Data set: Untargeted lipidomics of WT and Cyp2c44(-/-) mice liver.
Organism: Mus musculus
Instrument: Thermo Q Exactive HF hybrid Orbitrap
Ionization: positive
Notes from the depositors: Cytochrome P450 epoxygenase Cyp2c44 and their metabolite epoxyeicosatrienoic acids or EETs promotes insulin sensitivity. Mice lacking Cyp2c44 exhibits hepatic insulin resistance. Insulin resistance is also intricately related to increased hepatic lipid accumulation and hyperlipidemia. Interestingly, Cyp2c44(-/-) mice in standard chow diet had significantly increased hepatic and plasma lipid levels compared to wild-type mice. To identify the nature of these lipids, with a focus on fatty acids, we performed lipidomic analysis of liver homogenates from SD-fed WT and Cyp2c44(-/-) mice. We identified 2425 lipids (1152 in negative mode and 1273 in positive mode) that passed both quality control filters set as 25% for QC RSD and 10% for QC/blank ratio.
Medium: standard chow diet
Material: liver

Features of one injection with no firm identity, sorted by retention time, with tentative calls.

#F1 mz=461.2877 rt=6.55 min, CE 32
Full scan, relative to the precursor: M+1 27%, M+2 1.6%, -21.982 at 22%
#1 mz 461.287 | int 999 | id C25H42NaO6+ precursor
#2 mz 205.047 | int 93 | id C9H10NaO4+
#3 mz 85.101 | int 16 | id C6H13+
#4 mz 57.070 | int 16 | id C4H9+
#5 mz 71.085 | int 15 | id C5H11+
#6 mz 155.142 | int 13 | id C10H19O+
#7 mz 149.023 | int 11 | id C8H5O3+
#8 mz 95.085 | int 11 | id C7H11+
#9 mz 109.101 | int 8 | id C8H13+
#10 mz 69.070 | int 7 | id C5H9+
#11 mz 83.085 | int 6 | id C6H11+
#12 mz 81.070 | int 6 | id C6H9+
#13 mz 137.133 | int 6 | id C10H17+
#14 mz 123.117 | int 6
Call: Likely formula C25H42O6 ([M+Na]+, ion C25H42NaO6+).

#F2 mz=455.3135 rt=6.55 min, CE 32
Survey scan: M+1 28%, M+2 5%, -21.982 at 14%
#1 mz 455.312 | int 999 | id C27H44NaO4+ precursor
#2 mz 175.073 | int 64 | id C9H12NaO2+
#3 mz 85.028 | int 50 | id C4H5O2+
#4 mz 325.162 | int 28
#5 mz 123.042 | int 24 | id C5H8NaO2+
#6 mz 209.078 | int 20 | id C9H14NaO4+
#7 mz 109.101 | int 20 | id C8H13+
#8 mz 69.070 | int 19 | id C5H9+
#9 mz 267.120 | int 15
#10 mz 95.085 | int 15 | id C7H11+
#11 mz 83.085 | int 15 | id C6H11+
#12 mz 213.113 | int 14
#13 mz 183.064 | int 12 | id C9H11O4+
#14 mz 57.070 | int 11 | id C4H9+
#15 mz 97.101 | int 9 | id C7H13+
#16 mz 123.116 | int 9
#17 mz 181.084 | int 9 | id C8H14NaO3+
#18 mz 121.062 | int 8 | id C6H10NaO+
#19 mz 265.140 | int 8 | id C13H22NaO4+
#20 mz 300.984 | int 8
#21 mz 81.070 | int 8 | id C6H9+
#22 mz 179.104 | int 7 | id C9H16NaO2+
#23 mz 251.125 | int 7 | id C12H20NaO4+
#24 mz 295.151 | int 7
#25 mz 55.054 | int 7 | id C4H7+
#26 mz 121.101 | int 6
#27 mz 111.116 | int 6 | id C8H15+
#28 mz 165.053 | int 6 | id C7H10NaO3+
Call: Likely formula C27H44O4 ([M+Na]+, ion C27H44NaO4+). This ion alone may not settle the call.

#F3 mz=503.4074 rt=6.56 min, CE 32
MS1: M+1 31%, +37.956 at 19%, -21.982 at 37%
#1 mz 503.407 | int 999 | id C30H56NaO4+ precursor
#2 mz 485.395 | int 123 | id C30H54NaO3+ loss of H2O
#3 mz 415.391 | int 95
#4 mz 461.264 | int 43
#5 mz 55.932 | int 26
#6 mz 441.406 | int 22 | id C29H54NaO+ loss of CH2O3
#7 mz 109.101 | int 22 | id C8H13+
#8 mz 95.085 | int 21 | id C7H11+
#9 mz 69.070 | int 18 | id C5H9+
#10 mz 123.117 | int 15
#11 mz 57.070 | int 14 | id C4H9+
#12 mz 444.292 | int 13
#13 mz 55.935 | int 12
#14 mz 81.070 | int 12 | id C6H9+
#15 mz 111.005 | int 12 | id C3H4NaO3+
#16 mz 443.254 | int 11
#17 mz 59.060 | int 10
#18 mz 83.085 | int 10 | id C6H11+
#19 mz 71.085 | int 9 | id C5H11+
#20 mz 123.080 | int 9
#21 mz 341.305 | int 8 | id C21H41O3+
#22 mz 81.033 | int 8 | id C5H5O+
#23 mz 104.107 | int 8
#24 mz 300.985 | int 7
#25 mz 107.085 | int 7 | id C8H11+
#26 mz 109.065 | int 7 | id C7H9O+
#27 mz 486.398 | int 7
#28 mz 55.054 | int 7 | id C4H7+
Call: Likely formula C30H56O4 ([M+Na]+, ion C30H56NaO4+).

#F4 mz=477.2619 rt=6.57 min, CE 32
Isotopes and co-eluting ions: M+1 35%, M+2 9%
#1 mz 477.259 | int 999 | id C25H42KO6+ precursor
#2 mz 109.101 | int 85 | id C8H13+
#3 mz 69.070 | int 59 | id C5H9+
#4 mz 95.086 | int 51 | id C7H11+
#5 mz 123.117 | int 48
#6 mz 83.085 | int 46 | id C6H11+
#7 mz 81.070 | int 46 | id C6H9+
#8 mz 123.081 | int 36
#9 mz 97.101 | int 34 | id C7H13+
#10 mz 57.070 | int 34 | id C4H9+
#11 mz 139.036 | int 33
#12 mz 417.334 | int 29
#13 mz 53.027 | int 26
#14 mz 97.065 | int 25 | id C6H9O+
#15 mz 121.101 | int 24
#16 mz 151.148 | int 23 | id C11H19+
#17 mz 55.054 | int 22 | id C4H7+
#18 mz 107.086 | int 21 | id C8H11+
#19 mz 137.059 | int 21 | id C8H9O2+
#20 mz 123.042 | int 20
#21 mz 99.044 | int 19 | id C5H7O2+
#22 mz 339.290 | int 19 | id C21H39O3+
#23 mz 71.085 | int 19 | id C5H11+
#24 mz 111.080 | int 19 | id C7H11O+
#25 mz 137.133 | int 18 | id C10H17+
#26 mz 85.101 | int 18 | id C6H13+
#27 mz 155.143 | int 18 | id C10H19O+
#28 mz 59.061 | int 17
Call: Likely formula C25H42O6 ([M+K]+, ion C25H42KO6+). This ion alone may not settle the call.

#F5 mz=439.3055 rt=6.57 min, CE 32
#1 mz 183.065 | int 999 | id C9H11O4+
#2 mz 123.044 | int 467 | id C7H7O2+
#3 mz 141.054 | int 281 | id C7H9O3+
#4 mz 165.054 | int 178 | id C9H9O3+
#5 mz 201.075 | int 117 | id C9H13O5+
#6 mz 95.049 | int 104 | id C6H7O+
#7 mz 137.059 | int 87 | id C8H9O2+
#8 mz 57.070 | int 84 | id C4H9+
#9 mz 153.054 | int 78 | id C8H9O3+
#10 mz 95.085 | int 73 | id C7H11+
#11 mz 109.065 | int 69 | id C7H9O+
#12 mz 71.085 | int 66 | id C5H11+
#13 mz 439.303 | int 64 | id C25H43O6+ precursor
#14 mz 69.070 | int 59 | id C5H9+
#15 mz 109.101 | int 53 | id C8H13+
#16 mz 81.070 | int 49 | id C6H9+
#17 mz 83.085 | int 47 | id C6H11+
#18 mz 171.065 | int 46 | id C8H11O4+
Call: Tentative composition C25H43O6+. The spectrum may be mixed.

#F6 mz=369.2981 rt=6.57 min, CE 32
#1 mz 369.297 | int 999 | id C22H41O4+ precursor
#2 mz 209.078 | int 69
#3 mz 109.101 | int 46 | id C8H13+
#4 mz 69.070 | int 42 | id C5H9+
#5 mz 123.080 | int 41
#6 mz 95.085 | int 39 | id C7H11+
#7 mz 123.041 | int 31
#8 mz 57.070 | int 26 | id C4H9+
#9 mz 123.117 | int 26
#10 mz 151.148 | int 25 | id C11H19+
#11 mz 97.065 | int 24 | id C6H9O+
#12 mz 83.085 | int 23 | id C6H11+
#13 mz 81.070 | int 23 | id C6H9+
#14 mz 281.135 | int 22
#15 mz 97.101 | int 22 | id C7H13+
#16 mz 121.101 | int 21
#17 mz 237.109 | int 20
#18 mz 111.117 | int 19 | id C8H15+
#19 mz 132.065 | int 17
#20 mz 55.054 | int 17 | id C4H7+
#21 mz 111.080 | int 15 | id C7H11O+
#22 mz 137.057 | int 15
#23 mz 71.085 | int 15 | id C5H11+
#24 mz 99.044 | int 14 | id C5H7O2+
#25 mz 107.085 | int 14 | id C8H11+
#26 mz 181.083 | int 14
#27 mz 113.060 | int 14 | id C6H9O2+
#28 mz 137.096 | int 13 | id C9H13O+
Call: Tentative composition C22H41O4+. The call may need more than this one scan. The spectrum may be mixed.

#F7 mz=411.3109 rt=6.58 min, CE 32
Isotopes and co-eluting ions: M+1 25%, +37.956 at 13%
#1 mz 155.070 | int 999 | id C8H11O3+
#2 mz 113.059 | int 669 | id C6H9O2+
#3 mz 137.059 | int 509 | id C8H9O2+
#4 mz 95.049 | int 206 | id C6H7O+
#5 mz 334.274 | int 172
#6 mz 95.085 | int 142 | id C7H11+
#7 mz 125.059 | int 127 | id C7H9O2+
#8 mz 109.101 | int 112 | id C8H13+
#9 mz 81.070 | int 110 | id C6H9+
#10 mz 57.070 | int 106 | id C4H9+
#11 mz 85.065 | int 101 | id C5H9O+
#12 mz 109.065 | int 101 | id C7H9O+
#13 mz 111.044 | int 96 | id C6H7O2+
#14 mz 83.085 | int 79 | id C6H11+
#15 mz 67.054 | int 77 | id C5H7+
#16 mz 69.070 | int 73 | id C5H9+
#17 mz 97.065 | int 57 | id C6H9O+
#18 mz 71.049 | int 55 | id C4H7O+
#19 mz 323.182 | int 54
#20 mz 217.018 | int 52
#21 mz 97.101 | int 50 | id C7H13+
#22 mz 123.117 | int 50
#23 mz 123.080 | int 48
#24 mz 99.044 | int 42 | id C5H7O2+
#25 mz 267.120 | int 42
#26 mz 121.101 | int 42
#27 mz 71.085 | int 41 | id C5H11+
Call: Tentative composition C24H43O5+.

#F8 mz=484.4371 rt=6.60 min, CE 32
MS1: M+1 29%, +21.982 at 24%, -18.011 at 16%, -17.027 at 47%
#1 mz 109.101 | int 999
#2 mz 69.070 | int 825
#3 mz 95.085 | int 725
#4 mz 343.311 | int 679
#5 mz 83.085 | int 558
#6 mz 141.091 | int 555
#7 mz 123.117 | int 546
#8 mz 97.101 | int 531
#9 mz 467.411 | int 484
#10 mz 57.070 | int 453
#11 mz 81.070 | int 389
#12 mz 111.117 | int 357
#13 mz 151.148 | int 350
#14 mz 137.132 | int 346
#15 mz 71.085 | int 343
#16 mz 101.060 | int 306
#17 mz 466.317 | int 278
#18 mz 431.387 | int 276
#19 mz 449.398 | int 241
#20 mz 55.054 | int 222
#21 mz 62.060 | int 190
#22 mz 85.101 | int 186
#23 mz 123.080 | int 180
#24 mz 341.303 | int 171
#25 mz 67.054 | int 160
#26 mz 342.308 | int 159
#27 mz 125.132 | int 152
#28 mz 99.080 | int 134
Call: Losses from the precursor: NH3 to 467.411, H2O + NH3 to 449.398. Tentative formulas, best first: C29H58NO4+, score 0.89. Under C29H58NO4+: fragment formulas: 467.411 C29H55O4+, 449.398 C29H53O3+, 431.387 C29H51O2+, 341.303 C21H41O3+, 151.148 C11H19+, 141.091 C8H13O2+, 137.132 C10H17+, 125.132 C9H17+, 111.117 C8H15+, 109.101 C8H13+, 101.060 C5H9O2+, 99.080 C6H11O+, 97.101 C7H13+, 95.085 C7H11+, 85.101 C6H13+, 83.085 C6H11+, 81.070 C6H9+, 71.085 C5H11+, 69.070 C5H9+, 67.054 C5H7+, 62.060 C2H8NO+, 57.070 C4H9+, 55.054 C4H7+.

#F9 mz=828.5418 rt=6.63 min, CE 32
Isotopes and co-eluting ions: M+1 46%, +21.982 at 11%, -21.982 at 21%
#1 mz 184.073 | int 999 | id C5H15NO4P+
#2 mz 828.539 | int 309 | id C44H79NO11P+ precursor
#3 mz 86.096 | int 215 | id C5H12N+
#4 mz 125.000 | int 117 | id C2H6O4P+
#5 mz 60.081 | int 41 | id C3H10N+
Call: Tentative composition C44H79NO11P+. Class: Glycerophospholipids.

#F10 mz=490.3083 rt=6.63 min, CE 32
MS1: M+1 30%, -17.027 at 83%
#1 mz 473.280 | int 999 | id C28H42O4P+ loss of NH3
#2 mz 417.218 | int 689 | id C24H34O4P+ loss of C4H11N
#3 mz 263.046 | int 272 | id C13H12O4P+
#4 mz 361.156 | int 267 | id C20H26O4P+
#5 mz 305.093 | int 223 | id C16H18O4P+
#6 mz 57.070 | int 129 | id C4H9+
#7 mz 251.046 | int 100 | id C12H12O4P+
#8 mz 474.283 | int 59
Call: Tentative composition C28H45NO4P+.
Structure candidates for C28H41O4P [M+NH4]+, most likely first: CC(C)(C)c1cc2c(c(C(C)(C)C)c1)OP(=O)(O)Oc1c-2cc(C(C)(C)C)cc1C(C)(C)C (0.41) | something else (0.59)

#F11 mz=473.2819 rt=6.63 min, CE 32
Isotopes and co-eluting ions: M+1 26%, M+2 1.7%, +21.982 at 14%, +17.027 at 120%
#1 mz 473.281 | int 999 | id C28H42O4P+ precursor
#2 mz 417.218 | int 921 | id C24H34O4P+ loss of C4H8
#3 mz 361.156 | int 637 | id C20H26O4P+
#4 mz 263.046 | int 533 | id C13H12O4P+
#5 mz 305.093 | int 347 | id C16H18O4P+
#6 mz 57.070 | int 249 | id C4H9+
#7 mz 251.046 | int 205 | id C12H12O4P+
#8 mz 319.109 | int 65 | id C17H20O4P+
#9 mz 418.221 | int 53
#10 mz 363.172 | int 45 | id C20H28O4P+
#11 mz 307.109 | int 44 | id C16H20O4P+
Call: Likely formula C28H41O4P ([M+H]+, ion C28H42O4P+).
Structure candidates for C28H41O4P [M+H]+, most likely first: CC(C)(C)c1cc2c(c(C(C)(C)C)c1)OP(=O)(O)Oc1c-2cc(C(C)(C)C)cc1C(C)(C)C (0.19) | CC(C)c1cc(C(C)(C)C)cc2c1OP(=O)(O)Oc1c(cc(C(C)(C)C)cc1C(C)(C)C)C2 (in silico) (0.03) | something else (0.78)

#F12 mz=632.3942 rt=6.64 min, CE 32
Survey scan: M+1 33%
#1 mz 491.372 | int 999 | id C30H51O5+
#2 mz 632.386 | int 498 | id C32H59NO9P+ precursor
#3 mz 109.065 | int 467 | id C7H9O+
#4 mz 81.070 | int 139 | id C6H9+
#5 mz 151.075 | int 131 | id C9H11O2+
#6 mz 169.085 | int 115 | id C9H13O3+
#7 mz 57.070 | int 114 | id C4H9+
#8 mz 95.085 | int 110 | id C7H11+
#9 mz 341.305 | int 110 | id C21H41O3+
#10 mz 225.111 | int 108 | id C12H17O4+
#11 mz 71.085 | int 104 | id C5H11+
#12 mz 85.028 | int 96 | id C4H5O2+
#13 mz 79.054 | int 88 | id C6H7+
#14 mz 109.101 | int 77 | id C8H13+
#15 mz 123.080 | int 72
#16 mz 69.070 | int 71 | id C5H9+
#17 mz 67.054 | int 69 | id C5H7+
#18 mz 83.085 | int 66 | id C6H11+
#19 mz 97.101 | int 50 | id C7H13+
#20 mz 55.054 | int 47 | id C4H7+
#21 mz 85.101 | int 47 | id C6H13+
#22 mz 492.374 | int 42
#23 mz 133.064 | int 42 | id C9H9O+
#24 mz 123.117 | int 41
#25 mz 264.269 | int 41 | id C18H34N+
Call: Tentative composition C32H59NO9P+.

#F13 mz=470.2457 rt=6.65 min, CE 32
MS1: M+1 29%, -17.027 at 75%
#1 mz 453.218 | int 999 | id C27H34O4P+ loss of NH3
#2 mz 327.078 | int 664 | id C18H16O4P+
#3 mz 71.085 | int 175 | id C5H11+
#4 mz 57.070 | int 134 | id C4H9+
#5 mz 109.101 | int 87 | id C8H13+
#6 mz 69.070 | int 82 | id C5H9+
#7 mz 85.101 | int 76 | id C6H13+
#8 mz 95.085 | int 72 | id C7H11+
#9 mz 123.116 | int 67
#10 mz 470.241 | int 60 | id C27H37NO4P+ precursor
#11 mz 83.085 | int 58 | id C6H11+
#12 mz 97.101 | int 47 | id C7H13+
#13 mz 454.221 | int 46
#14 mz 85.028 | int 46
#15 mz 81.070 | int 41 | id C6H9+
Call: Likely formula C27H33O4P ([M+NH4]+, ion C27H37NO4P+).

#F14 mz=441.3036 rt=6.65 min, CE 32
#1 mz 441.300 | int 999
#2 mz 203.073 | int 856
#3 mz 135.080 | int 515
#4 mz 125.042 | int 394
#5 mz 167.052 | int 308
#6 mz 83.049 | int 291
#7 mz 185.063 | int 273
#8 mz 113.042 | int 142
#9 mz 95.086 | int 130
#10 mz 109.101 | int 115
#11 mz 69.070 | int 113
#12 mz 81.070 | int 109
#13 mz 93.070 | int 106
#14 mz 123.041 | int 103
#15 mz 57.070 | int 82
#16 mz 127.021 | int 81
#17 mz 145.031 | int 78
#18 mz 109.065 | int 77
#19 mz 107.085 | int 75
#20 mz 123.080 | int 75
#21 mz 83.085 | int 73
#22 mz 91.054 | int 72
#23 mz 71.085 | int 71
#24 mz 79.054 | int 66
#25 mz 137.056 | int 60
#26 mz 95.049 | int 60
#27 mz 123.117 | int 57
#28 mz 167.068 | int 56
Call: Tentative composition C25H43O6+. What was isolated is the M+2 isotope of that ion. The spectrum may be mixed.

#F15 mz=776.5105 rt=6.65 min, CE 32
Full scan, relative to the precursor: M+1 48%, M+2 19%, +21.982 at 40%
#1 mz 184.073 | int 999 | id C5H15NO4P+
#2 mz 726.471 | int 290 | id C39H69NO9P+ loss of CH6O2
#3 mz 86.096 | int 203 | id C5H12N+
#4 mz 124.999 | int 117 | id C2H6O4P+
#5 mz 776.521 | int 51
#6 mz 60.081 | int 49 | id C3H10N+
Call: Tentative composition C40H75NO11P+. Class: Glycerophospholipids.
Structure candidates for C40H74NO11P [M+H]+, most likely first: CCCCCCCCCCCCCC(=O)OCC(COP(=O)([O-])OCC[N+](C)(C)C)OC(=O)CC=CCC1C(O)CC(O)C1C=CC(O)CCCCC (0.07) | CCCCCCCCCCCCCC(=O)OC(COC(=O)CC=CCC1C(O)CC(O)C1C=CC(O)CCCCC)COP(=O)([O-])OCC[N+](C)(C)C (0.05) | something else (0.88)

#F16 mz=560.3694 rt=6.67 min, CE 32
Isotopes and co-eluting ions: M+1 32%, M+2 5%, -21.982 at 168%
#1 mz 560.367 | int 999 | id C27H56NNaO7P+ precursor
#2 mz 104.107 | int 830 | id C5H14NO+
#3 mz 501.294 | int 625 | id C24H47NaO7P+ loss of C3H9N
#4 mz 86.096 | int 159 | id C5H12N+
#5 mz 146.981 | int 139 | id C2H5NaO4P+
#6 mz 355.320 | int 66 | id C22H43O3+
#7 mz 57.070 | int 39 | id C4H9+
Call: A weak lead: LPC 19:0, C27H56NO7P, [M+Na]+.

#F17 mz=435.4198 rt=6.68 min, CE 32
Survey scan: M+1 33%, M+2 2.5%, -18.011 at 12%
#1 mz 109.101 | int 999 | id C8H13+
#2 mz 95.085 | int 402 | id C7H11+
#3 mz 151.148 | int 402 | id C11H19+
#4 mz 123.116 | int 327
#5 mz 69.070 | int 317 | id C5H9+
#6 mz 83.085 | int 247 | id C6H11+
#7 mz 81.070 | int 204 | id C6H9+
#8 mz 435.426 | int 198
#9 mz 137.132 | int 181 | id C10H17+
#10 mz 97.101 | int 175 | id C7H13+
#11 mz 85.065 | int 124 | id C5H9O+
#12 mz 111.117 | int 120 | id C8H15+
#13 mz 67.054 | int 116 | id C5H7+
#14 mz 417.416 | int 101
#15 mz 55.054 | int 92 | id C4H7+
#16 mz 57.070 | int 92 | id C4H9+
#17 mz 165.163 | int 73 | id C12H21+
#18 mz 71.085 | int 71 | id C5H11+
#19 mz 193.195 | int 62 | id C14H25+
#20 mz 125.132 | int 59 | id C9H17+
#21 mz 149.132 | int 55 | id C11H17+
#22 mz 121.101 | int 53
#23 mz 127.111 | int 52 | id C8H15O+
#24 mz 191.179 | int 49 | id C14H23+
#25 mz 107.085 | int 40 | id C8H11+
Call: Likely formula C29H54O2 ([M+H]+, ion C29H55O2+).

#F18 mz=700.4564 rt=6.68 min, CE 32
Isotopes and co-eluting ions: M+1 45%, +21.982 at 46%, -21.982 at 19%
#1 mz 184.073 | int 999
#2 mz 700.454 | int 449 | id C35H68NNaO9P+ precursor
#3 mz 86.096 | int 210 | id C5H12N+
#4 mz 124.999 | int 118
#5 mz 60.081 | int 49 | id C3H10N+
#6 mz 109.101 | int 40 | id C8H13+
Call: The ion is C35H68NNaO9P+. Class: Glycerophospholipids. A better scan would help confirm this.

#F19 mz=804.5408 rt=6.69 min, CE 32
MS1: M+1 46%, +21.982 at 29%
#1 mz 184.073 | int 999 | id C5H15NO4P+
#2 mz 804.539 | int 343 | id C42H79NO11P+ precursor
#3 mz 86.096 | int 208 | id C5H12N+
#4 mz 124.999 | int 121 | id C2H6O4P+
#5 mz 60.081 | int 41 | id C3H10N+
Call: Tentative composition C42H79NO11P+. This ion alone may not settle the call.
